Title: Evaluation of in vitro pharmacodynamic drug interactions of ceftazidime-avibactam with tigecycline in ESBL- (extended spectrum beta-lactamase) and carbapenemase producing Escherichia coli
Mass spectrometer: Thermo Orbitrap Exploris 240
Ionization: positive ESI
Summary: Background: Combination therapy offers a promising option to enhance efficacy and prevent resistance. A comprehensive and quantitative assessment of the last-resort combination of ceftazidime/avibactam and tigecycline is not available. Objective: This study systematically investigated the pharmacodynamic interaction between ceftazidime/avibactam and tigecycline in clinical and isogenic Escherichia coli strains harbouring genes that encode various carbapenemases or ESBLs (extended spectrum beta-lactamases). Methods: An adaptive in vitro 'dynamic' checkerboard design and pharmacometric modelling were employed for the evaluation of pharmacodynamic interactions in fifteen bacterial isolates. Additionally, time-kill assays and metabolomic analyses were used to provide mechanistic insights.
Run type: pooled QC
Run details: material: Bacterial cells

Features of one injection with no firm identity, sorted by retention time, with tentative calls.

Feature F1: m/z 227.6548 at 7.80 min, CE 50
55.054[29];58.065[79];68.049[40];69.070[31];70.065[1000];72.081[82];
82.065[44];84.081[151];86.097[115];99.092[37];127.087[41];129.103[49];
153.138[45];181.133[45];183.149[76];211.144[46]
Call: Not annotated.

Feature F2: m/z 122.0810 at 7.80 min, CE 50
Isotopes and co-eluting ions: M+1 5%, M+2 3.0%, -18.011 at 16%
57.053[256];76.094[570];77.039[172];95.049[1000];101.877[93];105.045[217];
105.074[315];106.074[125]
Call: Ion formula probably C4H12NO3+. This scan alone may not settle the call. Much of the strong signal is not assigned to this ion.

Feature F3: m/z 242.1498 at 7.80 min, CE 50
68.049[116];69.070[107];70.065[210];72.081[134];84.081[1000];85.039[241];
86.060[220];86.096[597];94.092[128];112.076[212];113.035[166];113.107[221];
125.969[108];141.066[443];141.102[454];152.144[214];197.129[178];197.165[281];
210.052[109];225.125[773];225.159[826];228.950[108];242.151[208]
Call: Tentatively CC(C)CC1NC(=O)C(CCC(N)=O)NC1=O or a related isomer (C11H19N3O3, [M+H]+). (p = 0.51) The spectrum may be mixed.
Possible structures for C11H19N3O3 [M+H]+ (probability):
- 29% CC(C)CC1NC(=O)C(CCC(N)=O)NC1=O
- 3% NCCCCC1NC(=O)C2CC(O)CN2C1=O (in silico)
- 68% other
Fragment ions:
- 68.049 C4H6N+
- 69.070 C5H9+
- 70.065 C4H8N+
- 72.081 C4H10N+
- 84.081 C5H10N+
- 85.039 C3H5N2O+
- 86.060 C4H8NO+
- 86.096 C5H12N+
- 112.076 C6H10NO+
- 113.035 C4H5N2O2+
- 113.107 C6H13N2+
- 141.066 C6H9N2O2+
- 141.102 C7H13N2O+
- 152.144 C10H18N+
- 197.129 C10H17N2O2+
- 242.151 C11H20N3O3+ precursor
